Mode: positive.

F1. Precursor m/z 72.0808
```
> 55.0546 84.1 C4H7+ loss of NH3,
> 56.0498 4.7 C3H6N+ loss of CH4,
> 57.0576 26.1,
> 72.0808 100.0 C4H10N+ precursor
```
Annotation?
Composition C4H10N+; not identified further. Retention time: 3.3 min.

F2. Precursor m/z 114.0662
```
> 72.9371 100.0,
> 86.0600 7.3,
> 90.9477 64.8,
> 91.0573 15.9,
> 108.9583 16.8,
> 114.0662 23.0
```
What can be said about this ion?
Composition C4H8N3O+; not identified further. A better scan would help confirm this. Some main peaks are unassigned, so the spectrum may be mixed. Retention time: 3.3 min.

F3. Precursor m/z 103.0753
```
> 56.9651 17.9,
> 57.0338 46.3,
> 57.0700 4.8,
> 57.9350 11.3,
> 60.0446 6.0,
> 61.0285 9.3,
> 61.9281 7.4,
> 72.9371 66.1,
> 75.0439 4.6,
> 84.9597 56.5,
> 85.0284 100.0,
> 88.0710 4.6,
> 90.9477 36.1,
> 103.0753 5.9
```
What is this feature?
Likely formula C5H10O2 ([M+H]+, ion C5H11O2+). Some main peaks are unassigned, so the spectrum may be mixed. Retention time: 3.3 min.

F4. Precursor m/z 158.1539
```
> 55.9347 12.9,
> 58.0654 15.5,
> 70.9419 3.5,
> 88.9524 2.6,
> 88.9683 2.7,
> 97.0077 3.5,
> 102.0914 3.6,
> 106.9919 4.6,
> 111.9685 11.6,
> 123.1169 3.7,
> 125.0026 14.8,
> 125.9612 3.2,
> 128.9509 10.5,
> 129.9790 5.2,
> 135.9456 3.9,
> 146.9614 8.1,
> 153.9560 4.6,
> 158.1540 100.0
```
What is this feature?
Tentatively 2,2,6,6-Tetramethyl-4-piperidinol, CC1(C)CC(O)CC(C)(C)N1 (C9H19NO, [M+H]+). Retention time: 3.3 min.

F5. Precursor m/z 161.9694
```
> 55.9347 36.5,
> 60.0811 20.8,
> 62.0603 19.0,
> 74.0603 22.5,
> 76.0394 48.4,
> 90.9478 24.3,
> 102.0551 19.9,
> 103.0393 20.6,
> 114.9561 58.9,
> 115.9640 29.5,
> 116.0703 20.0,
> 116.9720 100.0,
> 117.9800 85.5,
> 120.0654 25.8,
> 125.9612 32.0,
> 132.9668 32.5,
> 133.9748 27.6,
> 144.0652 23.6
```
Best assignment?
Likely inorganic or metal-containing ion. Retention time: 3.3 min.

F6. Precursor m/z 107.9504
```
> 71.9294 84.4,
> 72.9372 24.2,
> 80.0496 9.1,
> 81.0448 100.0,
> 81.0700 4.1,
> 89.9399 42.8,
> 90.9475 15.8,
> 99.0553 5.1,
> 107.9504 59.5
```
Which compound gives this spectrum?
Likely inorganic or metal-containing ion. Retention time: 3.3 min.

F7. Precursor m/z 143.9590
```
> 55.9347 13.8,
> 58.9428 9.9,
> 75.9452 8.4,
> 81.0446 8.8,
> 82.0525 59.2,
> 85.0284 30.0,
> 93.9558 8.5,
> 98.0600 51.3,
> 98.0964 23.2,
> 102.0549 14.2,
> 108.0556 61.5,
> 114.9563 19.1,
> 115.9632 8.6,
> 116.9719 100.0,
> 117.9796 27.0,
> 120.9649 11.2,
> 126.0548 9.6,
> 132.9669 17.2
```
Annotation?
Likely inorganic or metal-containing ion. Retention time: 3.3 min.

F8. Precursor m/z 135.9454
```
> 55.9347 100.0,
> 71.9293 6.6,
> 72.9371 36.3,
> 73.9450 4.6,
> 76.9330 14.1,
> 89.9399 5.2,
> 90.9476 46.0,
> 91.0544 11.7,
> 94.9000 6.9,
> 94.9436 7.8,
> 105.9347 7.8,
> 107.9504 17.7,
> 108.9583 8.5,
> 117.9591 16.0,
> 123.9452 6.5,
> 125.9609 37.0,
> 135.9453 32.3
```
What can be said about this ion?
Likely inorganic or metal-containing ion. Retention time: 3.3 min.

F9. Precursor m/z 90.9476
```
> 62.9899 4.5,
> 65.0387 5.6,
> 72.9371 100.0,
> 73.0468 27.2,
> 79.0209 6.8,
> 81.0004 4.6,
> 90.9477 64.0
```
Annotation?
Losses from the precursor: H2O to 72.9371. Retention time: 3.3 min.

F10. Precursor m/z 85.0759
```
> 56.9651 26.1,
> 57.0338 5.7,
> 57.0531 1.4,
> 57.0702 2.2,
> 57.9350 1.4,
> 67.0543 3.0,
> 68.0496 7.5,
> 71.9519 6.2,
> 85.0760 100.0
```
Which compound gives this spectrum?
Best ion formula, uncertain: C4H9N2+. Retention time: 3.3 min.

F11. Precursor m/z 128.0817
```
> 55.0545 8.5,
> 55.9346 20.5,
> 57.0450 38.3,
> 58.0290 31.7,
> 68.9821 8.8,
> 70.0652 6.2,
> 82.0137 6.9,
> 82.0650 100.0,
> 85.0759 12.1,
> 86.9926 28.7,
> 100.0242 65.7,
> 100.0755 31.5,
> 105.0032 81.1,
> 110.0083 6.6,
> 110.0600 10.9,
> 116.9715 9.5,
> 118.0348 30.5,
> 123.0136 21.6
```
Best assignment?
Best ion formula, uncertain: C5H10N3O+. Retention time: 3.3 min.

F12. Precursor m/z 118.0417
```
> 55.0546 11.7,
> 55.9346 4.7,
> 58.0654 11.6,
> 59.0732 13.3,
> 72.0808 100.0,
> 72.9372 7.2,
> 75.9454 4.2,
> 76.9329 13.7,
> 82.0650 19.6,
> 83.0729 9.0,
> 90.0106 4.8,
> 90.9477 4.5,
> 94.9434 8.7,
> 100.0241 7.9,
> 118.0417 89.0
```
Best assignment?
Losses from the precursor: HCl to 82.0650. By mass alone: 82.0650 C5H8N+, 58.0654 C3H8N+, 55.0546 C4H7+. Retention time: 3.3 min.

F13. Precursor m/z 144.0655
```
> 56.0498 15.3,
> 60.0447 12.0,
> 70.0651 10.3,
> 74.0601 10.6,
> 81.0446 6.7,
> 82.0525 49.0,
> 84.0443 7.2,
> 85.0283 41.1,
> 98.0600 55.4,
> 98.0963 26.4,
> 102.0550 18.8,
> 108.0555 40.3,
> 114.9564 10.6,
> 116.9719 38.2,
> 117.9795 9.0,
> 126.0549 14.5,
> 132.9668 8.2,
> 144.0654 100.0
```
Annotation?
Composition C6H10NO3+; not identified further. A better scan would help confirm this. Retention time: 3.3 min.

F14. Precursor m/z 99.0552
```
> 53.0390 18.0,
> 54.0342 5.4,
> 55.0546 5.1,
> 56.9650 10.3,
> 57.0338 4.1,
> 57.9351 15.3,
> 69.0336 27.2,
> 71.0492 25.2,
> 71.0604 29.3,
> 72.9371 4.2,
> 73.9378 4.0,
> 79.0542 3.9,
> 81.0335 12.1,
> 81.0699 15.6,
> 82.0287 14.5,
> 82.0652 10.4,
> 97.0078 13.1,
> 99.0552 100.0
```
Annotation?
Composition C4H7N2O+; not identified further. Retention time: 3.4 min.

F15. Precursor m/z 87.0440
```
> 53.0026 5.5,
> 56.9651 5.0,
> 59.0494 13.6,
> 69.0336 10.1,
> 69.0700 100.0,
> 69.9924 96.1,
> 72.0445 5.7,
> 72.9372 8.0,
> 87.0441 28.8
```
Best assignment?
Likely formula C4H6O2 ([M+H]+, ion C4H7O2+). Some main peaks are unassigned, so the spectrum may be mixed. Retention time: 3.4 min.

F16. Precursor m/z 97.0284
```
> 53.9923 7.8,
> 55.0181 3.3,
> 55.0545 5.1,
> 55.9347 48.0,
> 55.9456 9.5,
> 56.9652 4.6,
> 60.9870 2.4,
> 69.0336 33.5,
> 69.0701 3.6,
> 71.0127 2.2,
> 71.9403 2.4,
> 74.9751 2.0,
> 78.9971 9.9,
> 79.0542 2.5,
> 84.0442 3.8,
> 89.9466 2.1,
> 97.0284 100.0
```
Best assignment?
Best ion formula, uncertain: C5H5O2+. Retention time: 3.4 min.

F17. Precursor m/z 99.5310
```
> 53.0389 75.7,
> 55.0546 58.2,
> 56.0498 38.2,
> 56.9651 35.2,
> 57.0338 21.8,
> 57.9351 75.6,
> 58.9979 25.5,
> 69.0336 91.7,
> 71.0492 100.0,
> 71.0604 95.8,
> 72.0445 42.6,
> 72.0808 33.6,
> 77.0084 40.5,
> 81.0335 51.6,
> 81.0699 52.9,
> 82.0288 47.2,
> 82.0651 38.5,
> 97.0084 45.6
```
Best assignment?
Unknown. Retention time: 3.4 min.

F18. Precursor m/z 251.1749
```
> 73.0284 100.0 C3H5O2+ loss of C11H18N2,
> 140.9865 4.1,
> 192.1018 43.5 C11H14NO2+ loss of C3H9N,
> 195.0814 5.4,
> 206.9818 26.8,
> 251.1754 74.3 C14H23N2O2+ precursor
```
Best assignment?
Best ion formula, uncertain: C14H23N2O2+. Retention time: 3.4 min.

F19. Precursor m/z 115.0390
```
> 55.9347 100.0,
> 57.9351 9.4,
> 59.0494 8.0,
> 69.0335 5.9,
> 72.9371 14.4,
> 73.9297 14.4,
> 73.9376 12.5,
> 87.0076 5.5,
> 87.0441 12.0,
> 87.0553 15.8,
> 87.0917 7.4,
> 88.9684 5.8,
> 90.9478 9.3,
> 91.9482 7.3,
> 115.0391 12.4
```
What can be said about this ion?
Composition C5H7O3+; not identified further. A better scan would help confirm this. Some main peaks are unassigned, so the spectrum may be mixed. Retention time: 3.4 min.

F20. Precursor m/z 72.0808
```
> 55.0182 4.0,
> 55.0546 83.8 C4H7+ loss of NH3,
> 56.0498 3.5 C3H6N+ loss of CH4,
> 57.0576 27.1,
> 72.0808 100.0 C4H10N+ precursor
```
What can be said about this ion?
Composition C4H10N+; not identified further. Retention time: 3.4 min.

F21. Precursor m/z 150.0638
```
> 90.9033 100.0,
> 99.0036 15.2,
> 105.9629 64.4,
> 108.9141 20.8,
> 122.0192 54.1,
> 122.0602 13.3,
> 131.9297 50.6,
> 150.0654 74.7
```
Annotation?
Best ion formula, uncertain: C5H9N3NaO+. This ion alone may not settle the call. Retention time: 3.4 min.

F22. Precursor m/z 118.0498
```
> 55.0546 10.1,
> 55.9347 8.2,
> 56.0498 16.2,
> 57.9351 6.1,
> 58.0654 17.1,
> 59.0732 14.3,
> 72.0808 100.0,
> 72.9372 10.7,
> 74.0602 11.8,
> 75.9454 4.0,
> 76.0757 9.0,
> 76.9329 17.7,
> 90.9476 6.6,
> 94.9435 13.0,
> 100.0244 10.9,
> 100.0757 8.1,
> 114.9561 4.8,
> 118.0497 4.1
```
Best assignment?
Likely formula C4H7NO3 ([M+H]+, ion C4H8NO3+). Retention time: 3.5 min.

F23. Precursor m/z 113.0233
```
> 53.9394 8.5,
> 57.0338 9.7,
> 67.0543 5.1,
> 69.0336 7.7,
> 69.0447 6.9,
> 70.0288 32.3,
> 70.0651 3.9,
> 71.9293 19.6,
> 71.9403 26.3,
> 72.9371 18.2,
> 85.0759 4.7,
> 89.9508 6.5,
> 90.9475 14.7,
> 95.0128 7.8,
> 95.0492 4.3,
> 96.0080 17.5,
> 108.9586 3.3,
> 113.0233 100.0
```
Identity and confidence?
Losses from the precursor: H2O to 95.0128, CO2 to 69.0336. By mass alone: 95.0128 C5H3O2+, 69.0336 C4H5O+, 57.0338 C3H5O+. Retention time: 3.5 min.

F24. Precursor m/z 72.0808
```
> 55.0182 4.2,
> 55.0546 77.4 C4H7+ loss of NH3,
> 56.0498 3.7 C3H6N+ loss of CH4,
> 57.0576 25.5,
> 72.0808 100.0 C4H10N+ precursor
```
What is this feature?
Composition C4H10N+; not identified further. Retention time: 3.5 min.

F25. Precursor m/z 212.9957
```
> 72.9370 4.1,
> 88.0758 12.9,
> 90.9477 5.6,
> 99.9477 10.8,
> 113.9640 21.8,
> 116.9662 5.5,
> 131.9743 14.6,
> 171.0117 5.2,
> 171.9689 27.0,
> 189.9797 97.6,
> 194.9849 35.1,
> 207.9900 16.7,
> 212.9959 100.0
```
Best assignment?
Likely inorganic or metal-containing ion. Retention time: 3.5 min.

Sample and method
Species: Homo sapiens
Method: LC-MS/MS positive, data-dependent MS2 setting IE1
Material: serum
Study: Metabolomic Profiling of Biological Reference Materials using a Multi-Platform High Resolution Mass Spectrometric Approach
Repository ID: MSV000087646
